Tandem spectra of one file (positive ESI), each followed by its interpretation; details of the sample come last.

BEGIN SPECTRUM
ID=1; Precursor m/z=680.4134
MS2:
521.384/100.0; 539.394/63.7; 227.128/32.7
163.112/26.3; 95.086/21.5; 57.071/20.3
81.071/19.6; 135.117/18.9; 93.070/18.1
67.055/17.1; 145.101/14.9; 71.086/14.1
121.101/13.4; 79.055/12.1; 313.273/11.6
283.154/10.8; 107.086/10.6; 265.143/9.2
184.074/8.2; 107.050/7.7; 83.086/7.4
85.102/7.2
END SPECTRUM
Ion formula probably C33H63NO11P+. Energy setting: 27.5.
Peak assignments: 57.071 C4H9+ | 67.055 C5H7+ | 71.086 C5H11+ | 79.055 C6H7+ | 81.071 C6H9+ | 83.086 C6H11+ | 85.102 C6H13+ | 93.070 C7H9+ | 95.086 C7H11+ | 107.050 C7H7O+ | 107.086 C8H11+ | 121.101 C9H13+ | 135.117 C10H15+ | 145.101 C11H13+ | 163.112 C11H15O+ | 184.074 C5H15NO4P+ | 227.128 C12H19O4+ | 265.143 C15H21O4+ | 283.154 C15H23O5+ | 313.273 C19H37O3+ | 521.384 C31H53O6+ | 539.394 C31H55O7+

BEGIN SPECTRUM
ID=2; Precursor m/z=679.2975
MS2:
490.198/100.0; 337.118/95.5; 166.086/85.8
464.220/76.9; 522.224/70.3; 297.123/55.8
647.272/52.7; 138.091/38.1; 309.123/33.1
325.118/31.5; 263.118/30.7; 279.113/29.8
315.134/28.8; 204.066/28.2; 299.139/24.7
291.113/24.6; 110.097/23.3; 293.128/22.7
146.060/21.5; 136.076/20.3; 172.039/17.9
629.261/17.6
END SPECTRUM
[M+H]+ of C35H42N4O10; best candidate, uncertain: Hv-NCC-1, COC(=O)C1C(=O)c2c([nH]c(Cc3[nH]c(C=O)c(C)c3CCO)c2C)C1c1[nH]c(CC2NC(=O)C(C(O)CO)=C2C)c(C)c1CCC(=O)O. Likely class: Tetrapyrroles and derivatives. Energy setting: 27.5.
Candidates for C35H42N4O10 [M+H]+, with the chance of each: 57% Hv-NCC-1, COC(=O)C1C(=O)c2c([nH]c(Cc3[nH]c(C=O)c(C)c3CCO)c2C)C1c1[nH]c(CC2NC(=O)C(C(O)CO)=C2C)c(C)c1CCC(=O)O | 43% something else
Peak assignments: 110.097 C7H12N+ | 136.076 C8H10NO+ | 138.091 C8H12NO+ | 146.060 C9H8NO+ | 166.086 C9H12NO2+ | 172.039 C10H6NO2+ | 204.066 C11H10NO3+ | 263.118 C17H15N2O+ | 279.113 C17H15N2O2+ | 291.113 C18H15N2O2+ | 297.123 C17H17N2O3+ | 299.139 C17H19N2O3+ | 309.123 C18H17N2O3+ | 315.134 C17H19N2O4+ | 325.118 C18H17N2O4+ | 337.118 C19H17N2O4+ | 464.220 C26H30N3O5+ | 490.198 C27H28N3O6+ | 522.224 C28H32N3O7+ | 629.261 C34H37N4O8+ | 647.272 C34H39N4O9+

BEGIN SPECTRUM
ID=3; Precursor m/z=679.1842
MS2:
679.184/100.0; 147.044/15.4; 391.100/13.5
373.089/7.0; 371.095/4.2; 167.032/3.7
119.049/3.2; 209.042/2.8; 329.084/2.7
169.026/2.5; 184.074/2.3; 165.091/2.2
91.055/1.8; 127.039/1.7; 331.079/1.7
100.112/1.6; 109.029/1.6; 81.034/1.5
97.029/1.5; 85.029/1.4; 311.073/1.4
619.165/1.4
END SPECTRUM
[M+Na]+ of C29H36O17; a weak lead is CC(=O)OCC1OC(OC2(COC(C)=O)OC(CO)C(O)C2OC(=O)C=Cc2ccc(O)cc2)C(OC(C)=O)C(OC(C)=O)C1O or something close to it. Likely class: Carboxylic acids and derivatives. Energy setting: 27.5.
Peak assignments: 81.034 C5H5O+ | 85.029 C4H5O2+ | 91.055 C7H7+ | 97.029 C5H5O2+ | 109.029 C6H5O2+ | 119.049 C8H7O+ | 127.039 C6H7O3+ | 147.044 C9H7O2+ | 165.091 C10H13O2+ | 167.032 C6H8NaO4+ | 169.026 C9H6NaO2+ | 184.074 C9H12O4+• | 209.042 C8H10NaO5+ | 329.084 C12H18NaO9+ | 331.079 C15H16NaO7+ | 371.095 C14H20NaO10+ | 373.089 C17H18NaO8+ | 391.100 C17H20NaO9+ | 619.165 C27H32NaO15+ | 679.184 C29H36NaO17+ (precursor)

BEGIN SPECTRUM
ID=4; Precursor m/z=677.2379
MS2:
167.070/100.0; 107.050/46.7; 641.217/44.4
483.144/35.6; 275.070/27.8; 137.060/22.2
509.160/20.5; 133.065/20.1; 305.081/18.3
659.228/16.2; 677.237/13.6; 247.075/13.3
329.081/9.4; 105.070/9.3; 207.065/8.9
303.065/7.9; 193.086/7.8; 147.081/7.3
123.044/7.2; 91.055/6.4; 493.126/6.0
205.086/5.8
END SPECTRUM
Losses from the precursor: H2O to 659.228, 2 H2O to 641.217. Tentative formulas, best first: C40H37O10+ (93% of fragment height). If right, neutral C40H36O10, [M+H]+. Assuming C40H37O10+: fragments: 659.228 C40H35O9+, 641.217 C40H33O8+, 509.160 C31H25O7+, 483.144 C29H23O7+, 329.081 C21H13O4+, 305.081 C19H13O4+, 303.065 C19H11O4+, 275.070 C18H11O3+, 207.065 C11H11O4+, 205.086 C12H13O3+, 193.086 C11H13O3+, 167.070 C9H11O3+, 147.081 C10H11O+, 137.060 C8H9O2+, 133.065 C9H9O+, 123.044 C7H7O2+, 107.050 C7H7O+, 105.070 C8H9+, 91.055 C7H7+. Energy setting: 27.5.

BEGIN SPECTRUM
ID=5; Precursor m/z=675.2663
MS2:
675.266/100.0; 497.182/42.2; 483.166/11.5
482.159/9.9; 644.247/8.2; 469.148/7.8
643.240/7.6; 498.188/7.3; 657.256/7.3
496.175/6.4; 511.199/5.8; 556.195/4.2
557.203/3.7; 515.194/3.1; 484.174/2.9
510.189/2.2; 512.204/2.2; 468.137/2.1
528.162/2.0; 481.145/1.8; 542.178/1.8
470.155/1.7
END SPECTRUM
Losses from the precursor: H2O to 657.256, CH4O to 643.240. Tentative formulas, best first: C35H39N4O10+ (94% of fragment height). Energy setting: 27.5.

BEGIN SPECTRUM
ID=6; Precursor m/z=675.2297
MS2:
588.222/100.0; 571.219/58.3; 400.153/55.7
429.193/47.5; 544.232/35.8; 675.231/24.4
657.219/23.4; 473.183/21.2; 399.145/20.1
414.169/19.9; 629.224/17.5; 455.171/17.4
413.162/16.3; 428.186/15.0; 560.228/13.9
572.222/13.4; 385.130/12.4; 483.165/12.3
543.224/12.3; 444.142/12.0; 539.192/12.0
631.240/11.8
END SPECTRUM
Losses from the precursor: H2O to 657.219, CO2 to 631.240, CH2O2 to 629.224. Tentative formulas, best first: C34H35N4O11+ (96% of fragment height). Energy setting: 27.5.

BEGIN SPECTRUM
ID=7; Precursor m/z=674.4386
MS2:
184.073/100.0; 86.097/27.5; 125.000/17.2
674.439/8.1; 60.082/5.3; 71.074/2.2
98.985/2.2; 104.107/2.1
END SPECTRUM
Ion formula probably C35H65NO9P+. Likely class: Glycerophospholipids. Energy setting: 27.5.
Peak assignments: 60.082 C3H10N+ | 86.097 C5H12N+ | 125.000 C2H6O4P+ | 184.073 C5H15NO4P+ | 674.439 C35H65NO9P+ (precursor)

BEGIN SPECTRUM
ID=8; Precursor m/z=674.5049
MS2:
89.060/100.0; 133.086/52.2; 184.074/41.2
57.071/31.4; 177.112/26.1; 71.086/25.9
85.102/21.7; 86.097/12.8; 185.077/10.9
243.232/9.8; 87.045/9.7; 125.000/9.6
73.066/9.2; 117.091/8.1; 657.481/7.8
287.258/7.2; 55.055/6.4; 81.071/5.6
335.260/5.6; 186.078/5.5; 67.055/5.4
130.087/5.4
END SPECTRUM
By mass alone: 133.086 C6H13O3+, 130.087 C6H12NO2+, 117.091 C6H13O2+, 89.060 C4H9O2+, 87.045 C4H7O2+, 86.097 C5H12N+, 85.102 C6H13+, 81.071 C6H9+. Possible markers: 133.086 (polyethylene glycol unit), 89.060 (polyethylene glycol unit). Energy setting: 27.5.

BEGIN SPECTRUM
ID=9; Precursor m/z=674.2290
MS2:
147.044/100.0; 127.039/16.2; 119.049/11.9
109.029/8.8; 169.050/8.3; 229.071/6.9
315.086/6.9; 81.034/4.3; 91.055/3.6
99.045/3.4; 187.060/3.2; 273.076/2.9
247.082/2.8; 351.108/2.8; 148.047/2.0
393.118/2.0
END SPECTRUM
[M+NH4]+ of C29H36O17; a weak lead is CC(=O)OCC1OC(CO)(OC2OC(COC(C)=O)C(OC(C)=O)C(OC(C)=O)C2O)C(OC(=O)C=Cc2ccc(O)cc2)C1O or something close to it. Likely class: Carboxylic acids and derivatives. Energy setting: 27.5.
Peak assignments: 81.034 C5H5O+ | 109.029 C6H5O2+ | 119.049 C8H7O+ | 127.039 C6H7O3+ | 147.044 C9H7O2+ | 169.050 C8H9O4+ | 229.071 C10H13O6+ | 315.086 C17H15O6+

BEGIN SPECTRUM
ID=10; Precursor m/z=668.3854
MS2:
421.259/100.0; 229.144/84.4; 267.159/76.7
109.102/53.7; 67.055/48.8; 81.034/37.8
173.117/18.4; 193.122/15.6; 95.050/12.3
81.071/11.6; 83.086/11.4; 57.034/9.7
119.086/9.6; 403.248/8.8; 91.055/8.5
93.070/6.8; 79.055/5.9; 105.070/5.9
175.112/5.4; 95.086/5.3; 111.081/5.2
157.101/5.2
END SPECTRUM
C31H58NO14+; most likely C31H54O14 as [M+NH4]+. No structure assigned. Energy setting: 27.5.
Peak assignments: 57.034 C3H5O+ | 67.055 C5H7+ | 79.055 C6H7+ | 81.034 C5H5O+ | 81.071 C6H9+ | 83.086 C6H11+ | 91.055 C7H7+ | 93.070 C7H9+ | 95.050 C6H7O+ | 95.086 C7H11+ | 105.070 C8H9+ | 109.102 C8H13+ | 111.081 C7H11O+ | 119.086 C9H11+ | 157.101 C12H13+ | 173.117 C9H17O3+ | 175.112 C12H15O+ | 193.122 C12H17O2+ | 229.144 C12H21O4+ | 267.159 C15H23O4+

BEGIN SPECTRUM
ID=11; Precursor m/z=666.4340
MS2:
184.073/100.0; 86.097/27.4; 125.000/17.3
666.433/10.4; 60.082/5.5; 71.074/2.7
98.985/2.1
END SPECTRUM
Tentatively the lipid PC 25:1;O2 (C33H64NO10P, [M+H]+). Energy setting: 27.5.
Peak assignments: 60.082 C3H10N+ | 86.097 C5H12N+ | 125.000 C2H6O4P+ | 184.073 C5H15NO4P+ | 666.433 C33H65NO10P+ (precursor)

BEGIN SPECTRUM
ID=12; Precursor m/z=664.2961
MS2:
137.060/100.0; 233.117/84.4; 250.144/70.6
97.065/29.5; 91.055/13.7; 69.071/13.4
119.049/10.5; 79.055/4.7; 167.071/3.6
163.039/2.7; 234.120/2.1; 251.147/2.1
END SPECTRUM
Ion formula probably C33H46NO13+. Energy setting: 27.5.
Peak assignments: 69.071 C5H9+ | 79.055 C6H7+ | 91.055 C7H7+ | 97.065 C6H9O+ | 119.049 C8H7O+ | 137.060 C8H9O2+ | 233.117 C14H17O3+ | 250.144 C14H20NO3+

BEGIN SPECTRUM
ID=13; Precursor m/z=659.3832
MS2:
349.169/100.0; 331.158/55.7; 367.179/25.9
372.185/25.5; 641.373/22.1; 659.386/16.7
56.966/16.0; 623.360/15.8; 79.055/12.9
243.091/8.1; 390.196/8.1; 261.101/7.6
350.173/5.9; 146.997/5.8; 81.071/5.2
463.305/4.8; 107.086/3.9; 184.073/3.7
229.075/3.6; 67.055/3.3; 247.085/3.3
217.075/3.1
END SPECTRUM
Losses from the precursor: H2O to 641.373. By mass alone: 81.071 C6H9+, 79.055 C6H7+. Energy setting: 27.5.

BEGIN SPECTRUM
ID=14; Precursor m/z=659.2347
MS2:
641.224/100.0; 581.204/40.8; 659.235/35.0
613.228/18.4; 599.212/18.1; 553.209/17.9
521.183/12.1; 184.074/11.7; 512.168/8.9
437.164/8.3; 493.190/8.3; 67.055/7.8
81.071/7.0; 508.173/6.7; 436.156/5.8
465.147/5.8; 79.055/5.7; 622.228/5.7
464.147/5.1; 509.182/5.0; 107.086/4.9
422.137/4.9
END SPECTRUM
[M+H]+ of C34H34N4O10, probably Cc1c(CCC(=O)O)c2cc3[nH]c(cc4nc(cc5nc(cc1[nH]2)C(=O)C5(C)CC(=O)O)C(=O)C4(C)CC(=O)O)c(C)c3CCC(=O)O. Likely class: Tetrapyrroles and derivatives. Energy setting: 27.5.
Candidates for C34H34N4O10 [M+H]+, with the chance of each: 72% Cc1c(CCC(=O)O)c2cc3[nH]c(cc4nc(cc5nc(cc1[nH]2)C(=O)C5(C)CC(=O)O)C(=O)C4(C)CC(=O)O)c(C)c3CCC(=O)O | 28% something else
Peak assignments: 67.055 C5H7+ | 79.055 C6H7+ | 81.071 C6H9+ | 107.086 C8H11+ | 422.137 C22H20N3O6+ | 436.156 C28H22NO4+ | 464.147 C24H22N3O7+ | 465.147 C28H21N2O5+ | 508.173 C26H26N3O8+ | 512.168 C25H26N3O9+ | 581.204 C32H29N4O7+ | 641.224 C34H33N4O9+ | 659.235 C34H35N4O10+ (precursor)

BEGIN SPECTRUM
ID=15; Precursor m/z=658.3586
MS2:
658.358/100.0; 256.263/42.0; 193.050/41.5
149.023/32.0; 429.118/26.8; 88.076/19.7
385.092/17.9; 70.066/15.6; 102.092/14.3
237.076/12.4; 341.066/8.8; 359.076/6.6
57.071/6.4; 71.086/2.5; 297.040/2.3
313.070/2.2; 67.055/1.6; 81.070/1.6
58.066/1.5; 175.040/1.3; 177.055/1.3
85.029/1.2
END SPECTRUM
Tentative formulas, best first: C36H52NO10+ (85% of fragment height). Assuming C36H52NO10+: main product ions: 429.118 C22H21O9+, 385.092 C20H17O8+, 359.076 C18H15O8+, 341.066 C18H13O7+, 313.070 C17H13O6+, 297.040 C16H9O6+, 256.263 C16H34NO+, 237.076 C12H13O5+, 193.050 C10H9O4+, 149.023 C8H5O3+, 102.092 C5H12NO+, 88.076 C4H10NO+, 71.086 C5H11+, 70.066 C4H8N+, 57.071 C4H9+. Energy setting: 27.5.

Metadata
Species named by the depositors: Musa balbisiana
Acquired on: Q Exactive
Title: Reference metabolome of Musa balbisiana, several tissues, redundant spectra removed
